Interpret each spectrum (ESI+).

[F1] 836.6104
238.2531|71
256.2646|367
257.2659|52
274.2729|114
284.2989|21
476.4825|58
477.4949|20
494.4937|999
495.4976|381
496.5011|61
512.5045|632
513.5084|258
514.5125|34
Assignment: Likely the lipid Hex2Cer 32:0;O2 (C44H85NO13, [M+H]+). tR 9.7 min.
Assigned peaks: 512.5045 C32H66NO3+ | 494.4937 C32H64NO2+ | 476.4825 C32H62NO+ | 256.2646 C16H34NO+ | 238.2531 C16H32N+

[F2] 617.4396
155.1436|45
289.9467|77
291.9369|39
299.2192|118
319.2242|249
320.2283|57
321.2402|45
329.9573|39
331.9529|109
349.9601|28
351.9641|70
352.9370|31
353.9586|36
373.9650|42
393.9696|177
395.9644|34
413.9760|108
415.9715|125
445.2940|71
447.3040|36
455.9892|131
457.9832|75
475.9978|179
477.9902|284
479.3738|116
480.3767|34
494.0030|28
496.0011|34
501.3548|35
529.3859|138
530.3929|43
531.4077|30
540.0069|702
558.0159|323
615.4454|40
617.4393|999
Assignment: Ion formula probably C35H62NaO7+. Some main peaks are unassigned, so the spectrum may be mixed. tR 10.4 min.

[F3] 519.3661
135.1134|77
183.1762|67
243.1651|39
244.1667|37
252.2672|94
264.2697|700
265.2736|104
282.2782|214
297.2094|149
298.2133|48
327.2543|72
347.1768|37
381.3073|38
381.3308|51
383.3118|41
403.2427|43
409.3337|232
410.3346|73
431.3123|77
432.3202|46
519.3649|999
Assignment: Ion formula C29H52NaO6+; adduct and structure open. This scan alone may not settle the call. tR 10.4 min.

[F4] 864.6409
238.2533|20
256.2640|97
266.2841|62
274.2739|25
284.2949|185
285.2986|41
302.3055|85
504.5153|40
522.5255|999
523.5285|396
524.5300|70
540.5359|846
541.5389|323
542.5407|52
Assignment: A weak lead: Hex2Cer 34:0;O2, C46H89NO13, [M+H]+. tR 10.3 min.
Assigned peaks: 540.5359 C34H70NO3+ | 522.5255 C34H68NO2+ | 504.5153 C34H66NO+ | 302.3055 C18H40NO2+ | 284.2949 C18H38NO+ | 266.2841 C18H36N+ | 256.2640 C16H34NO+

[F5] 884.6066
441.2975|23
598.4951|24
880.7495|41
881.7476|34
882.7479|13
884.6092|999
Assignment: Ion formula probably C46H87NNaO13+. This scan alone may not settle the call. tR 10.1 min.

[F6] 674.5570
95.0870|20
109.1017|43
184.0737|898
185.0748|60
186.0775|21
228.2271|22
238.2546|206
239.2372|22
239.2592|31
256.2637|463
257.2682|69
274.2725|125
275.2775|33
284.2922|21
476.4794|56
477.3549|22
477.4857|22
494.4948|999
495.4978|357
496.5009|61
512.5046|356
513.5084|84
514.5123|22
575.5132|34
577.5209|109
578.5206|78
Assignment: Losses from the precursor: C6H10O5 to 512.5046, C6H12O6 to 494.4948. tR 10.1 min.

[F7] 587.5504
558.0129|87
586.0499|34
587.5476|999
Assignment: Ion formula C36H72N2NaO2+; adduct and structure open. This ion alone may not settle the call. tR 8.9 min.

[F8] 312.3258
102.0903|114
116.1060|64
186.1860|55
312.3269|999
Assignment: Ion formula probably C20H42NO+. tR 9.7 min.

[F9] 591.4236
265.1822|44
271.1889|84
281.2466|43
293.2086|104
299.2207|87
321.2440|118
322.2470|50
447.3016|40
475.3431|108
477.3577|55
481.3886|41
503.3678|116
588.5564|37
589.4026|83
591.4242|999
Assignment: C33H60NaO7+; most likely C33H60O7 as [M+Na]+. No structure assigned. tR 10.3 min.
Assigned peaks: 591.4242 C33H60NaO7+ (precursor) | 477.3577 C29H49O5+ | 321.2440 C20H33O3+ | 299.2207 C15H32NaO4+ | 293.2086 C16H30NaO3+ | 281.2466 C16H34NaO2+ | 271.1889 C13H28NaO4+

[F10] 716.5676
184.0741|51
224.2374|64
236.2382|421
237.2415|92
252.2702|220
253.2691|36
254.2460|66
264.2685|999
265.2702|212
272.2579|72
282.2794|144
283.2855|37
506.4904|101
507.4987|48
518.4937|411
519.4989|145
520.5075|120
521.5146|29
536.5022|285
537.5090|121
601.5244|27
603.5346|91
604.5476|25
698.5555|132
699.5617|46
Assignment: C40H78NO9+; most likely C40H77NO9 as [M+H]+. No structure assigned. Class: Sphingolipids. tR 10.3 min.
Assigned peaks: 698.5555 C40H76NO8+ | 603.5346 C39H71O4+ | 518.4937 C34H64NO2+ | 282.2794 C18H36NO+ | 272.2579 C16H34NO2+ | 264.2685 C18H34N+ | 236.2382 C16H30N+ | 224.2374 C15H30N+

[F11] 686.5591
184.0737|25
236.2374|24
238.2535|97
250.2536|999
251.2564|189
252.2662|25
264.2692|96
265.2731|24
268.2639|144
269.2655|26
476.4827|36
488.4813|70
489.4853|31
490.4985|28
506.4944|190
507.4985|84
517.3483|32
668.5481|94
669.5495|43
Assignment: A weak lead: HexCer 33:1;O2, C39H75NO8, [M+H]+. tR 10.2 min.
Assigned peaks: 668.5481 C39H74NO7+ | 506.4944 C33H64NO2+ | 268.2639 C17H34NO+ | 264.2692 C18H34N+ | 250.2536 C17H32N+ | 238.2535 C16H32N+

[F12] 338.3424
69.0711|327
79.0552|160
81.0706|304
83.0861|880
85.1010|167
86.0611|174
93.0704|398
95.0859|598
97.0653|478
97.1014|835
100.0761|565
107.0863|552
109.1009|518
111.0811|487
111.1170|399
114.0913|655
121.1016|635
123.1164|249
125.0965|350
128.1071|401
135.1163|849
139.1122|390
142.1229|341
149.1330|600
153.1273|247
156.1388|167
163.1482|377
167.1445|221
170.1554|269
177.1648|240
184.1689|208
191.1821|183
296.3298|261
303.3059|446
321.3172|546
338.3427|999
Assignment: C22H44NO+; most likely C22H43NO as [M+H]+. No structure assigned. Class: Fatty Acyls. tR 9.7 min.
Assigned peaks: 338.3427 C22H44NO+ (precursor) | 303.3059 C22H39+ | 184.1689 C11H22NO+ | 177.1648 C13H21+ | 163.1482 C12H19+ | 156.1388 C9H18NO+ | 153.1273 C10H17O+ | 149.1330 C11H17+ | 142.1229 C8H16NO+ | 139.1122 C9H15O+ | 135.1163 C10H15+ | 128.1071 C7H14NO+ | 125.0965 C8H13O+ | 123.1164 C9H15+ | 121.1016 C9H13+ | 114.0913 C6H12NO+ | 111.1170 C8H15+ | 111.0811 C7H11O+ | 109.1009 C8H13+ | 107.0863 C8H11+ | 100.0761 C5H10NO+ | 97.1014 C7H13+ | 97.0653 C6H9O+ | 95.0859 C7H11+ | 93.0704 C7H9+ | 86.0611 C4H8NO+ | 85.1010 C6H13+ | 83.0861 C6H11+ | 81.0706 C6H9+ | 79.0552 C6H7+

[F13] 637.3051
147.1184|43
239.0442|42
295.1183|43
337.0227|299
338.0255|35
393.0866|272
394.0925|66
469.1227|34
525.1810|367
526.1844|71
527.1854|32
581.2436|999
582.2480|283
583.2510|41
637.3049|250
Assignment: Ion formula probably C33H51O8P2+. tR 8.8 min.
Assigned peaks: 637.3049 C33H51O8P2+ (precursor) | 581.2436 C29H43O8P2+ | 525.1810 C25H35O8P2+ | 393.0866 C15H23O8P2+ | 239.0442 C4H17O7P2+
Candidates for C33H50O8P2 [M+H]+, with the chance of each: CC(C)(C)c1ccc(OP2(=O)OCC3(CO2)COP(=O)(Oc2ccc(C(C)(C)C)cc2C(C)(C)C)OC3)c(C(C)(C)C)c1 (0.47) | not listed (0.53)

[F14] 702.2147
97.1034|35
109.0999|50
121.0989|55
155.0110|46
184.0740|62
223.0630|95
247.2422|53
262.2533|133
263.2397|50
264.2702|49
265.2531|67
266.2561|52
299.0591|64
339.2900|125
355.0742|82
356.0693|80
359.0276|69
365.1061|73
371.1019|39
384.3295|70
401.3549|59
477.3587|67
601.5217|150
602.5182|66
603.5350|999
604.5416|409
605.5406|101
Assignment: Reads as siloxane background ion. This scan alone may not settle the call. tR 10.0 min.

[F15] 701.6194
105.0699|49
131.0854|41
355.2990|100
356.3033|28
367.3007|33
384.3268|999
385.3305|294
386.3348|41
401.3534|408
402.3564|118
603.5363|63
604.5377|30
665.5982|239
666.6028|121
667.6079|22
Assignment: Ion formula probably C44H81N2O4+. Class: Fatty Acyls. tR 9.6 min.
Assigned peaks: 665.5982 C44H77N2O2+ | 603.5363 C39H71O4+ | 401.3534 C26H45N2O+ | 384.3268 C26H42NO+ | 355.2990 C25H39O+ | 131.0854 C10H11+ | 105.0699 C8H9+
Candidates for C44H80N2O4 [M+H]+, with the chance of each: CCCCCCC(O)CCCCCCCCCCC(=O)NCc1cccc(CNC(=O)CCCCCCCCCCC(O)CCCCCC)c1 (0.28) | CCCCCCC(O)CCCCCCCCCCC(=O)NCc1ccc(CNC(=O)CCCCCCCCCCC(O)CCCCCC)cc1 (0.17) | CCCCCCCC(O)CCCCCCCCCC(=O)NCc1cccc(CNC(=O)CCCCCCCCCC(O)CCCCCCC)c1 (0.03) | not listed (0.52)

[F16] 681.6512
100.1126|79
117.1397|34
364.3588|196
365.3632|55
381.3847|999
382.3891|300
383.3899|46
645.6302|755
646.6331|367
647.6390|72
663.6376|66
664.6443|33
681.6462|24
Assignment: [M+H]+ of C42H84N2O4; a weak lead is CCCCCCC(O)CCCCCCCCCCC(=O)NCCCCCCNC(=O)CCCCCCCCCCC(O)CCCCCC or something close to it. Class: Fatty Acyls. tR 9.6 min.
Assigned peaks: 681.6462 C42H85N2O4+ (precursor) | 645.6302 C42H81N2O2+ | 381.3847 C24H49N2O+ | 364.3588 C24H46NO+ | 100.1126 C6H14N+
Candidates for C42H84N2O4 [M+H]+, with the chance of each: CCCCCCC(O)CCCCCCCCCCC(=O)NCCCCCCNC(=O)CCCCCCCCCCC(O)CCCCCC (0.51) | CCCCCCCCC(O)CCCCCCCCC(=O)NCCCCCCNC(=O)CCCCCCCCC(O)CCCCCCCC (0.04) | not listed (0.45)

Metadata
Source given for the study: food metagenome
MS platform: maXis
Sample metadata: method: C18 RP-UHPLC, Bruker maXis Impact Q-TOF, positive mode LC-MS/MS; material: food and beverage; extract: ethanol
Study: Global Foodomics dataset 3500
Tags: food
Accession: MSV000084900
